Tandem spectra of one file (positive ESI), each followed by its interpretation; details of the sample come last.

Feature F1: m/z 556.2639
m/z:87.0445 ab:7 id:C4H7O2+
m/z:89.0598 ab:100 id:C4H9O2+
m/z:131.0704 ab:4
m/z:133.0859 ab:83 id:C6H13O3+
m/z:177.1121 ab:24 id:C8H17O4+
m/z:221.1382 ab:4
m/z:283.1758 ab:3
m/z:371.2272 ab:4 id:C16H35O9+
m/z:459.2798 ab:78 id:C20H43O11+ (H3NO3S lost)
m/z:476.3065 ab:20
Assignment: [M+NH4]+ of C20H42O14S; best candidate, uncertain: O=S(=O)(O)OCCOCCOCCOCCOCCOCCOCCOCCOCCOCCO. Likely class: Organic sulfuric acids and derivatives. Confidence 0.65. tR 225 s.
Ranked candidates for C20H42O14S [M+NH4]+: 0.65 O=S(=O)(O)OCCOCCOCCOCCOCCOCCOCCOCCOCCOCCO | 0.35 not listed

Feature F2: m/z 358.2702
m/z:87.0442 ab:26 id:C4H7O2+
m/z:89.0598 ab:61
m/z:103.0390 ab:100 id:C4H7O3+
m/z:114.0914 ab:9 id:C6H12NO+
m/z:131.0703 ab:13 id:C6H11O3+
m/z:133.0859 ab:49
m/z:147.0652 ab:13 id:C6H11O4+
m/z:177.1121 ab:11
m/z:341.1808 ab:27
m/z:358.2701 ab:21 id:C18H36N3O4+ (precursor)
Assignment: [M+H]+ of C18H35N3O4; best candidate, uncertain: 6-[6-(6-aminohexanoylamino)hexanoylamino]hexanoic acid, NCCCCCC(=O)NCCCCCC(=O)NCCCCCC(=O)O. Confidence 0.51. tR 205 s.
Ranked candidates for C18H35N3O4 [M+H]+: 0.51 6-[6-(6-aminohexanoylamino)hexanoylamino]hexanoic acid, NCCCCCC(=O)NCCCCCC(=O)NCCCCCC(=O)O | 0.49 not listed

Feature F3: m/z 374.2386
m/z:89.0598 ab:100 id:C4H9O2+
m/z:101.0598 ab:35 id:C5H9O2+
m/z:130.1591 ab:9
m/z:133.0860 ab:60 id:C6H13O3+
m/z:145.0860 ab:32 id:C7H13O3+
m/z:151.0966 ab:9 id:C6H15O4+
m/z:177.1121 ab:12 id:C8H17O4+
m/z:195.1229 ab:9 id:C8H19O5+
m/z:207.1228 ab:8
m/z:357.2120 ab:54 id:C15H33O9+ (NH3 lost)
Assignment: Tentatively 1,3-bis[2-[2-(2-hydroxyethoxy)ethoxy]ethoxy]propan-2-ol, OCCOCCOCCOCC(O)COCCOCCOCCO or a related isomer (C15H32O9, [M+NH4]+). Likely class: Glycerolipids. Confidence 0.50. tR 182 s.
Ranked candidates for C15H32O9 [M+NH4]+: 0.32 1,3-bis[2-[2-(2-hydroxyethoxy)ethoxy]ethoxy]propan-2-ol, OCCOCCOCCOCC(O)COCCOCCOCCO | 0.07 OCCOCCOCC(COCCOCCO)OCCOCCO | 0.04 OCCOCCOCCOCCOCCOCCOCC(O)CO | 0.57 not listed

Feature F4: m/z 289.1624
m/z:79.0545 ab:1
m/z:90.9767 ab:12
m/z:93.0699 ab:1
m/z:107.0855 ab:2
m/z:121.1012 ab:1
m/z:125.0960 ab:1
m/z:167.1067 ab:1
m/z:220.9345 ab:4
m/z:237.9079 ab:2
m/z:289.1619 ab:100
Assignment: Fragments with one fitting formula: 121.1012 C9H13+, 107.0855 C8H11+, 93.0699 C7H9+, 79.0545 C6H7+. tR 206 s.

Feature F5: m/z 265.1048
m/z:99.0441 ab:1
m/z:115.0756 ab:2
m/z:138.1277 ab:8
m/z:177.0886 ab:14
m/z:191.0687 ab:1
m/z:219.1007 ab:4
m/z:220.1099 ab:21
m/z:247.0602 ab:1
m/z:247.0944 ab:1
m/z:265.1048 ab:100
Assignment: Ion formula probably C12H18NaO5+. tR 223 s.

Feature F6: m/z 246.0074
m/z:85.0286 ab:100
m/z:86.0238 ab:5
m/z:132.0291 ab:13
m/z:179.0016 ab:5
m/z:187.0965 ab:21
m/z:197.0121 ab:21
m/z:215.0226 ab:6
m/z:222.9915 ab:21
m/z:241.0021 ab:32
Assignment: Fragments with one fitting formula: 86.0238 C3H4NO2+, 85.0286 C4H5O2+. tR 199 s.

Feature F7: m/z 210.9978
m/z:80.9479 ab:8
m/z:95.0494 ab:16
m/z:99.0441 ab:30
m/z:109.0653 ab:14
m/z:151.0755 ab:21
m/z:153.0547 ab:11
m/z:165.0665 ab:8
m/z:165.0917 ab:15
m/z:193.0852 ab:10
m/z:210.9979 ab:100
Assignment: No annotation. tR 200 s.

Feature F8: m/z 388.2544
m/z:87.0441 ab:30 id:C4H7O2+
m/z:89.0598 ab:100 id:C4H9O2+ from *CCOCCO
m/z:131.0701 ab:9 id:C6H11O3+
m/z:133.0859 ab:69 id:C6H13O3+ from *CCOCCOCCO
m/z:177.0766 ab:4 id:C7H13O5+
m/z:177.1122 ab:21 id:C8H17O4+ from *CCOCCOCCOCCO
m/z:219.1225 ab:5
m/z:307.1754 ab:4 id:C14H27O7+ (C2H11NO2 lost)
m/z:371.1899 ab:5
m/z:371.2284 ab:23 id:C16H35O9+ (NH3 lost)
Assignment: [M+NH4]+ of C16H34O9, probably Octaethylene glycol, OCCOCCOCCOCCOCCOCCOCCOCCO. Likely class: Organooxygen compounds. Confidence 0.88. tR 192 s.
Ranked candidates for C16H34O9 [M+NH4]+: 0.88 Octaethylene glycol, OCCOCCOCCOCCOCCOCCOCCOCCO | 0.12 not listed

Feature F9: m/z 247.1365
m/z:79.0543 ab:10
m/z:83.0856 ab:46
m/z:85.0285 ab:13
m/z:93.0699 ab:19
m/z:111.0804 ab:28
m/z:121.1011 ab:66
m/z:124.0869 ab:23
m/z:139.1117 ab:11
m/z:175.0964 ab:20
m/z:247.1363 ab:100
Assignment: Tentative formulas, best first: C12H23O3S+ (score 0.57, explains 80%). Assuming C12H23O3S+: fragments: 139.1117 C9H15O+, 121.1011 C9H13+, 111.0804 C7H11O+, 93.0699 C7H9+, 85.0285 C4H5O2+, 83.0856 C6H11+, 79.0543 C6H7+. tR 191 s.

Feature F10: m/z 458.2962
m/z:88.0754 ab:3 id:C4H10NO+
m/z:89.0599 ab:5 id:C4H9O2+
m/z:114.0914 ab:20 id:C6H12NO+
m/z:132.1019 ab:27 id:C6H14NO2+
m/z:220.1541 ab:12 id:C10H22NO4+
m/z:232.1743 ab:3
m/z:264.1809 ab:8 id:C12H26NO5+
m/z:308.2074 ab:8 id:C14H30NO6+
m/z:396.2601 ab:4 id:C18H38NO8+ (C2H6O2 lost)
m/z:458.2969 ab:100 id:C20H44NO10+ (precursor)
Assignment: C20H44NO10+; most likely C20H43NO10 as [M+H]+. No structure assigned. Confidence 0.76. tR 190 s.
Ranked candidates for C20H43NO10 [M+H]+: 0.26 OCCOCCOCCOCCNCCOCCOCCOCCOCCOCCO | 0.03 OCCOCCOCCOCCN(CCOCCOCCO)CCOCCOCCO (in silico) | 0.03 OCCOCCOCCOCCN(CCOCCO)CCOCCOCCOCCO (in silico) | 0.68 not listed

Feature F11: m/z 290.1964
m/z:101.0598 ab:31 id:C5H9O2+
m/z:109.0648 ab:27 id:C7H9O+
m/z:111.0441 ab:19 id:C6H7O2+
m/z:127.0753 ab:41 id:C7H11O2+
m/z:139.1119 ab:20 id:C9H15O+
m/z:167.1067 ab:22
m/z:169.0859 ab:100
m/z:185.1174 ab:20 id:C10H17O3+
m/z:227.0918 ab:22
m/z:227.1272 ab:29 id:C12H19O4+ (C2H9NO lost)
Assignment: Ion formula probably C14H28NO5+. Confidence 0.55. tR 228 s.

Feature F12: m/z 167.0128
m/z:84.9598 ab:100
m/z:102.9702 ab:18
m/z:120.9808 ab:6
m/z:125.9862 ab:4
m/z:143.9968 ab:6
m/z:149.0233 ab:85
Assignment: Reads as inorganic or metal-containing ion. A better scan would help confirm this. Confidence 0.78. tR 198 s.

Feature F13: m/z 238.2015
m/z:83.0858 ab:9 id:C6H11+
m/z:105.0337 ab:33
m/z:111.0805 ab:9 id:C7H11O+
m/z:117.0911 ab:100 id:C6H13O2+
m/z:164.0708 ab:14
m/z:175.1330 ab:9 id:C9H19O3+ (C2H9NO lost)
m/z:193.1435 ab:82 id:C9H21O4+ (C2H7N lost)
m/z:203.1278 ab:11
m/z:220.1336 ab:11
m/z:238.2010 ab:9 id:C11H28NO4+ (precursor)
Assignment: Ion formula probably C11H28NO4+. Confidence 0.67. tR 205 s.
Ranked candidates for C11H24O4 [M+NH4]+: 0.12 1-[1-(1-ethoxypropan-2-yloxy)propan-2-yloxy]propan-2-ol, CCOCC(C)OCC(C)OCC(C)O | 0.05 3-[3-(3-ethoxypropoxy)propoxy]propan-1-ol, CCOCCCOCCCOCCCO | 0.83 not listed

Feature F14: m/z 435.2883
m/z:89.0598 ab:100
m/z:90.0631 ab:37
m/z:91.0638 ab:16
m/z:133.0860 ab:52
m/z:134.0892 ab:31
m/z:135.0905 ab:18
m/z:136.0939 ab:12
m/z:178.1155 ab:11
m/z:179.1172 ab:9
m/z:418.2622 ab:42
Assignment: Mass differences fit NH3 to 418.2622. Fragments with one fitting formula: 133.0860 C6H13O3+, 89.0598 C4H9O2+. Tentative formulas, best first: C21H43N2O5S+ (score 0.38, explains 44%). tR 234 s.

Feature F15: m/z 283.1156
m/z:89.0598 ab:2 id:C4H9O2+
m/z:133.0861 ab:1 id:C6H13O3+
m/z:139.0365 ab:3 id:C5H8NaO3+
m/z:177.0887 ab:2 id:C9H14NaO2+
m/z:195.0993 ab:11 id:C9H16NaO3+ (C3H4O3 lost)
m/z:209.0782 ab:3 id:C9H14NaO4+ (C3H6O2 lost)
m/z:237.1107 ab:1 id:C11H18NaO4+ (CH2O2 lost)
m/z:265.1044 ab:5 id:C12H18NaO5+ (H2O lost)
m/z:265.1401 ab:3
m/z:283.1152 ab:100 id:C12H20NaO6+ (precursor)
Assignment: C12H20NaO6+; most likely C12H20O6 as [M+Na]+. No structure assigned. Confidence 0.87. tR 229 s.

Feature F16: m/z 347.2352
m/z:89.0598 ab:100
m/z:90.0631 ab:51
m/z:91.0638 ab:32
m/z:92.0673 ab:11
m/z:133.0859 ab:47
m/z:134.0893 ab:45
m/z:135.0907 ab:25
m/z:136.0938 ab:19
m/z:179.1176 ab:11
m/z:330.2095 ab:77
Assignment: Mass differences fit NH3 to 330.2095. Fragments with one fitting formula: 133.0859 C6H13O3+, 89.0598 C4H9O2+. tR 199 s.

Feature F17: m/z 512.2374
m/z:87.0442 ab:5 id:C4H7O2+
m/z:89.0598 ab:100 id:C4H9O2+ from *CCOCCO
m/z:131.0703 ab:3
m/z:133.0859 ab:76 id:C6H13O3+ from *CCOCCOCCO
m/z:177.1121 ab:24 id:C8H17O4+ from *CCOCCOCCOCCO
m/z:221.1384 ab:6 id:C10H21O5+ from *CCOCCOCCOCCOCCO
m/z:283.1753 ab:4
m/z:327.2013 ab:4 id:C14H31O8+ from *OCCOCCOCCOCCOCCOCCOCCO
m/z:415.2539 ab:81 id:C18H39O10+ from *OCCOCCOCCOCCOCCOCCOCCOCCOCCO
m/z:432.2805 ab:14
Assignment: [M+NH4]+ of C18H38O13S, probably O=S(=O)(O)OCCOCCOCCOCCOCCOCCOCCOCCOCCO. Likely class: Organic sulfuric acids and derivatives. Confidence 0.72. tR 211 s.
Ranked candidates for C18H38O13S [M+NH4]+: 0.72 O=S(=O)(O)OCCOCCOCCOCCOCCOCCOCCOCCOCCO | 0.28 not listed

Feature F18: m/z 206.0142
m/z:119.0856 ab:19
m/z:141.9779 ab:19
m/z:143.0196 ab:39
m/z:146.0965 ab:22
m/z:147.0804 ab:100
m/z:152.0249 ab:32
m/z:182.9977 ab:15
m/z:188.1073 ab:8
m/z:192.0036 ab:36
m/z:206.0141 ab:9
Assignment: No confident match or formula. tR 181 s.

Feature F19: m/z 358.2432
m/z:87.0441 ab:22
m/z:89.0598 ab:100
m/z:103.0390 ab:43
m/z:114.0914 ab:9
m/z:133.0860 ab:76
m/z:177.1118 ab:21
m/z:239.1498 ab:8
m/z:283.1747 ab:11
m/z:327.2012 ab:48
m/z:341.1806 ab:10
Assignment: Mass differences fit CH5N to 327.2012. Fragments with one fitting formula: 133.0860 C6H13O3+, 114.0914 C6H12NO+, 103.0390 C4H7O3+, 89.0598 C4H9O2+, 87.0441 C4H7O2+. tR 199 s.

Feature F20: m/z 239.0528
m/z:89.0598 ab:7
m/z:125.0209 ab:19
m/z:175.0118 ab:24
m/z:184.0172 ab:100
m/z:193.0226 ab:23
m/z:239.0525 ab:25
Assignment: Ion formula probably C9H12NaO6+. This ion alone may not settle the call. Much of the strong signal is not assigned to this ion. tR 182 s.

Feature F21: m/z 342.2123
m/z:87.0442 ab:28 id:C4H7O2+
m/z:89.0598 ab:58 id:C4H9O2+
m/z:103.0390 ab:100 id:C4H7O3+
m/z:131.0703 ab:24 id:C6H11O3+
m/z:133.0860 ab:39 id:C6H13O3+
m/z:175.0965 ab:17 id:C8H15O4+
m/z:177.1122 ab:24 id:C8H17O4+
m/z:251.1490 ab:14 id:C11H23O6+ (C3H9NO2 lost)
m/z:269.1593 ab:16 id:C11H25O7+ (C3H7NO lost)
m/z:297.1544 ab:100 id:C12H25O8+ (C2H7N lost)
Assignment: Tentatively CCOC(=O)COCCOCCOCCOCCOCCO or a related isomer (C14H28O8, [M+NH4]+). Confidence 0.51. tR 178 s.
Ranked candidates for C14H28O8 [M+NH4]+: 0.42 CCOC(=O)COCCOCCOCCOCCOCCO | 0.58 not listed

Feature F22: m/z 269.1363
m/z:123.0416 ab:65 id:C5H8NaO2+
m/z:181.0835 ab:100 id:C8H14NaO3+ (C4H8O2 lost)
m/z:269.1359 ab:49 id:C12H22NaO5+ (precursor)
Assignment: Ion formula probably C12H22NaO5+. Confidence 0.67. tR 225 s.

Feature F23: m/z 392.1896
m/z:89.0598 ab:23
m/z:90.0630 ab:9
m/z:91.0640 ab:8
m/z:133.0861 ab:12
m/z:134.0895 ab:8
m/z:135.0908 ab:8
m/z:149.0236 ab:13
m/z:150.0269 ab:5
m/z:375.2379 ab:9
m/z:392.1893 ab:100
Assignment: Ion formula probably C15H31NNaO9+. This ion alone may not settle the call. tR 216 s.

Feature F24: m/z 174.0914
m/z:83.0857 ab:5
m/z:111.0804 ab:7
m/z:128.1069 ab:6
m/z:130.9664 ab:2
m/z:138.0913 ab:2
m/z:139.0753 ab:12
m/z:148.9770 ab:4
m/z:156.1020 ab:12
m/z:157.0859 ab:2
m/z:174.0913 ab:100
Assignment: Ion formula probably C11H12NO+. A better scan would help confirm this. tR 185 s.

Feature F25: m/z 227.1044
m/z:82.9894 ab:19 id:H4O3P+
m/z:83.0857 ab:14 id:C6H11+
m/z:89.0598 ab:100 id:C4H9O2+
m/z:90.9767 ab:57
m/z:101.0962 ab:43 id:C6H13O+
m/z:109.0050 ab:11 id:C2H6O3P+
m/z:135.0205 ab:11
m/z:145.1224 ab:15 id:C8H17O2+ (H3O3P lost)
m/z:153.0312 ab:13 id:C4H10O4P+ (C4H10O lost)
m/z:227.1046 ab:23 id:C8H20O5P+ (precursor)
Assignment: Ion formula probably C8H20O5P+. Confidence 0.58. tR 219 s.
Ranked candidates for C8H19O5P [M+H]+: 0.20 2-(2-butoxyethoxy)ethyl dihydrogen phosphite, CCCCOCCOCCOP(O)O | 0.80 not listed

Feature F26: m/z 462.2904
m/z:87.0442 ab:11 id:C4H7O2+
m/z:89.0598 ab:100 id:C4H9O2+
m/z:101.0598 ab:19 id:C5H9O2+
m/z:133.0859 ab:84 id:C6H13O3+
m/z:145.0859 ab:23 id:C7H13O3+
m/z:177.1123 ab:18 id:C8H17O4+
m/z:189.1120 ab:8 id:C9H17O4+
m/z:195.1223 ab:7 id:C8H19O5+
m/z:394.2123 ab:5
m/z:445.2643 ab:30 id:C19H41O11+ (NH3 lost)
Assignment: Tentatively OCCOCCOCCOCCOCCOCCOCCOCCOCCOCO or a related isomer (C19H40O11, [M+NH4]+). Confidence 0.50. tR 218 s.
Ranked candidates for C19H40O11 [M+NH4]+: 0.08 OCCOCCOCCOCCOCCOCCOCCOCCOCC(O)CO (in silico) | 0.03 OCCOCCOCCOCCOCCOCCOCCOCCOCCOCO | 0.89 not listed

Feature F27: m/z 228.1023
m/z:124.0839 ab:3
m/z:128.9510 ab:5
m/z:163.9403 ab:13
m/z:181.9507 ab:7
m/z:186.9567 ab:5
m/z:200.0705 ab:94 id:C12H10NO2+ (C2H4 lost)
m/z:228.1021 ab:100 id:C14H14NO2+ (precursor)
Assignment: C14H14NO2+; most likely C14H13NO2 as [M+H]+. No structure assigned. Confidence 0.81. tR 214 s.

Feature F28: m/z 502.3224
m/z:89.0598 ab:4 id:C4H9O2+
m/z:114.0914 ab:19 id:C6H12NO+
m/z:132.1018 ab:10 id:C6H14NO2+
m/z:176.1287 ab:2 id:C8H18NO3+
m/z:220.1544 ab:10 id:C10H22NO4+
m/z:264.1804 ab:12 id:C12H26NO5+
m/z:308.2064 ab:8 id:C14H30NO6+
m/z:352.2331 ab:5 id:C16H34NO7+
m/z:440.2901 ab:1
m/z:502.3222 ab:100 id:C22H48NO11+ (precursor)
Assignment: Ion formula probably C22H48NO11+. Confidence 0.67. tR 204 s.

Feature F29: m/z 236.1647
m/z:91.0543 ab:65 id:C7H7+
m/z:101.0598 ab:7 id:C5H9O2+
m/z:136.1122 ab:3 id:C9H14N+
m/z:144.1020 ab:22 id:C7H14NO2+ (C7H8 lost)
m/z:177.0910 ab:10 id:C11H13O2+ (C3H9N lost)
m/z:236.1646 ab:100 id:C14H22NO2+ (precursor)
Assignment: C14H22NO2+; most likely C14H22NO2 as [M]+. No structure assigned. Confidence 0.71. tR 180 s.
Ranked candidates for C14H22NO2 [M]+: 0.17 C[N+](C)(CCCCC(=O)O)Cc1ccccc1 (in silico) | 0.83 not listed

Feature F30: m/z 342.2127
m/z:87.0442 ab:11 id:C4H7O2+
m/z:89.0598 ab:65 id:C4H9O2+
m/z:96.0809 ab:6
m/z:133.0859 ab:50 id:C6H13O3+
m/z:177.1117 ab:8 id:C8H17O4+
m/z:210.1680 ab:10
m/z:211.1713 ab:12
m/z:229.1814 ab:7
m/z:239.1490 ab:100 id:C10H23O6+
m/z:324.2552 ab:50
Assignment: C14H32NO8+; most likely C14H28O8 as [M+NH4]+. No structure assigned. Confidence 0.81. tR 224 s.
Ranked candidates for C14H28O8 [M+NH4]+: 0.05 COC(=O)CCOCCOCCOCCOCCOCCO | 0.04 CC(C)(OCCOCCOCCOCCOCCO)C(=O)O (in silico) | 0.03 formylmethyl hexaethylene glycol, O=CCOCCOCCOCCOCCOCCOCCO | 0.88 not listed

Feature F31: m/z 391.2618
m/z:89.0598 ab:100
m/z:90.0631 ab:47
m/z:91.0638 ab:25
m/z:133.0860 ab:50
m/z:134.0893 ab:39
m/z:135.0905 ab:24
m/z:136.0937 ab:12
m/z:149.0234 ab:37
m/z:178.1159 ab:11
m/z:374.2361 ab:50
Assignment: Mass differences fit NH3 to 374.2361. Tentative formulas, best first: C19H39N2O4S+ (score 0.70, explains 57%). If right, neutral C19H38N2O4S, [M+H]+. Assuming C19H39N2O4S+: peaks explained: 374.2361 C19H36NO4S+, 149.0234 C8H5O3+. tR 217 s.

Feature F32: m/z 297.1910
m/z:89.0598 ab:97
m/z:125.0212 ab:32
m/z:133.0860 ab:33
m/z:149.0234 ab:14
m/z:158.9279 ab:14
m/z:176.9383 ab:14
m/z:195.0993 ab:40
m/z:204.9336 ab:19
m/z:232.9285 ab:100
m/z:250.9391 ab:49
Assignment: C13H29O7+; most likely C13H28O7 as [M+H]+. No structure assigned. tR 209 s.

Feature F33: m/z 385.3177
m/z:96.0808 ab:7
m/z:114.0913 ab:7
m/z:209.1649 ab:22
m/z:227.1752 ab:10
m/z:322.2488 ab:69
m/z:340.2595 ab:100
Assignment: Mass differences fit C2H7N to 340.2595. Tentative formulas, best first: C20H41N4O3+ (score 0.79, explains 100%). If right, neutral C20H40N4O3, [M+H]+. Assuming C20H41N4O3+: assigned ions: 340.2595 C18H34N3O3+, 322.2488 C18H32N3O2+, 227.1752 C12H23N2O2+, 209.1649 C12H21N2O+, 114.0913 C6H12NO+, 96.0808 C6H10N+. tR 227 s.

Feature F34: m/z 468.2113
m/z:89.0598 ab:97 id:C4H9O2+
m/z:133.0859 ab:73 id:C6H13O3+
m/z:177.1121 ab:26 id:C8H17O4+
m/z:221.1385 ab:3
m/z:283.1742 ab:5 id:C12H27O7+
m/z:327.2024 ab:3
m/z:371.2276 ab:100 id:C16H35O9+ (H3NO3S lost)
m/z:388.2544 ab:13
Assignment: [M+NH4]+ of C16H34O12S; best candidate, uncertain: O=S(=O)(O)OCCOCCOCCOCCOCCOCCOCCOCCO. Likely class: Organic sulfuric acids and derivatives. Confidence 0.66. tR 192 s.
Ranked candidates for C16H34O12S [M+NH4]+: 0.66 O=S(=O)(O)OCCOCCOCCOCCOCCOCCOCCOCCO | 0.34 not listed

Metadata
Instrument: Q Exactive
Run type: blank
Study: DOM - Patagonia Fjord
Repository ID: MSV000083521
